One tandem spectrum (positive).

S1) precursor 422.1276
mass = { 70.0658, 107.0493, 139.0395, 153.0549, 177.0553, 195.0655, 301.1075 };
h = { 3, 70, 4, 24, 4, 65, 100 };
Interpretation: By mass alone: 153.0549 C8H9O3+, 107.0493 C7H7O+. Formula candidates: C20H24NO7S+ 0.50. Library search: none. Retention time: 6.5 min.

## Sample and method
Organism or sample type: Bacteroides thetaiotaomicron
Acquired on: Q Exactive
Preparation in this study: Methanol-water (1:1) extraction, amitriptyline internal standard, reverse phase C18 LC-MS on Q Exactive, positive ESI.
Material: culture supernatant
Setting: anaerobic
Medium: diluted BHI
Time: 24 h
Treatment: phloretin
Extract: methanol-water (1:1)
Strain: VPI-5482
Method: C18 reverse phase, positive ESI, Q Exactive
Dose: 50 uL
Study: Bacteroides thetaiotaomicron
